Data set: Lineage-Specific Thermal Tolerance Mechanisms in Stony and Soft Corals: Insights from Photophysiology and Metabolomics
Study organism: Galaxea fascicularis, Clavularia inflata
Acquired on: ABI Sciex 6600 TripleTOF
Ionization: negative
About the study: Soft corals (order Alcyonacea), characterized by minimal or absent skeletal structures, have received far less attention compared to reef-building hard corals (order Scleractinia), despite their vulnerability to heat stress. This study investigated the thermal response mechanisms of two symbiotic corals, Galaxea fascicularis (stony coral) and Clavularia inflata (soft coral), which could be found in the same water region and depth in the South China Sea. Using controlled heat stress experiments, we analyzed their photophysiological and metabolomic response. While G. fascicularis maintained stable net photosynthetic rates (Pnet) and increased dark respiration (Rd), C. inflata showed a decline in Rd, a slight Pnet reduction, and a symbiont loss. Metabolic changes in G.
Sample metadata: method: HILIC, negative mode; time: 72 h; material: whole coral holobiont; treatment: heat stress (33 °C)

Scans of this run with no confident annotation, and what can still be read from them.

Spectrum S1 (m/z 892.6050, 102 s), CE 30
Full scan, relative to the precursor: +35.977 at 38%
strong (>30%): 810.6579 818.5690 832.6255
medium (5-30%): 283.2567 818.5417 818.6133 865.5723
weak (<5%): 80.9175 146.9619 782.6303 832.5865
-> Best ion formula, uncertain: C50H87NO10P-.
Peaks: 832.5865 C48H83NO8P- loss of C2H4O2; 818.5690 C47H81NO8P- loss of C3H6O2; 818.5417 C47H79O9P-•; 782.6303 C49H84NO6- loss of CH3O4P

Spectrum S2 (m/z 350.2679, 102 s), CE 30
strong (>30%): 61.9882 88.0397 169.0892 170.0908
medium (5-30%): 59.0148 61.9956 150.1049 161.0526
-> By mass alone: 88.0397 C3H6NO2-, 59.0148 C2H3O2-. Formula: undetermined. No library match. The spectrum may be mixed.

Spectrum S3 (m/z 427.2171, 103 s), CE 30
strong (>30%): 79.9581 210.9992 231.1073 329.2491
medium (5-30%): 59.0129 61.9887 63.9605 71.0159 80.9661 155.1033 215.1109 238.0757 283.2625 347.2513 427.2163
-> Neutral losses: HPO3 to 347.2513. By mass alone: 59.0129 C2H3O2-. Formula: undetermined. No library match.

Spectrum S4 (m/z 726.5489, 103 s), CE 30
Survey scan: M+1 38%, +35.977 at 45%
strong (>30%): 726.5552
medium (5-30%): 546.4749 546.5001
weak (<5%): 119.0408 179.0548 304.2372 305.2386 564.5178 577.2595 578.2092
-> Best ion formula, uncertain: C41H76NO9-. Estimated probability 0.57.
Peaks: 726.5552 precursor; 564.5178 C39H66NO- loss of C2H10O8; 546.5001 C36H66O3-•; 546.4749 C31H64NO6- loss of C10H12O3; 179.0548 C6H11O6-

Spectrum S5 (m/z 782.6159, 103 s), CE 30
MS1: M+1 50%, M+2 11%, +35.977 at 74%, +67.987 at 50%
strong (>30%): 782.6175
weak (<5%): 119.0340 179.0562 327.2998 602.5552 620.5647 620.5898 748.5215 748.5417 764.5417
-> Ion C45H84NO9-, likely [M-H]- of C45H85NO9; structure open. Likely class: Sphingolipids. Estimated probability 0.86.
Peaks: 782.6175 precursor; 620.5898 C44H76O-•; 620.5647 C39H74NO4- loss of C6H10O5; 602.5552 C39H72NO3- loss of C6H12O6; 179.0562 C6H11O6-; 119.0340 C4H7O4-

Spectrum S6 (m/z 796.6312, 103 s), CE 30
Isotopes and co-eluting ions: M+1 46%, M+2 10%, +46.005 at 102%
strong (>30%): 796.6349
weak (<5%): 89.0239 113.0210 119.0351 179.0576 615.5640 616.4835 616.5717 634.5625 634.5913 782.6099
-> Probably HexCer 40:2;O3, C46H87NO9, as [M-H]-. This scan alone may not settle the call. Estimated probability 0.84.
Peaks: 796.6349 precursor; 782.6099 C45H84NO9- loss of CH2; 634.5913 C44H76NO- loss of C2H10O8; 634.5625 C36H76NO7- loss of C10H10O2; 616.5717 C40H74NO3- loss of C6H12O6; 616.4835 C34H66NO8- loss of C12H20O; 179.0576 C9H9NO3-•; 119.0351 C4H7O4-; 89.0239 C3H5O3-

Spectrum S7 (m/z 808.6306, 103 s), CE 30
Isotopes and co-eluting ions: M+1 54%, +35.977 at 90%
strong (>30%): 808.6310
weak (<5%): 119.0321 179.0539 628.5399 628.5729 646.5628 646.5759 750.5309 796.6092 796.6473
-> Composition C47H86NO9-; not identified further. This scan alone may not settle the call.

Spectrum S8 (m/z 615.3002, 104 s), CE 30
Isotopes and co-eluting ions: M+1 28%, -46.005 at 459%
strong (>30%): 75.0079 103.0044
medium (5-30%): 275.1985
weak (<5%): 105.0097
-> By mass alone: 103.0044 C3H3O4-, 75.0079 C2H3O3-. Formula: undetermined. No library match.
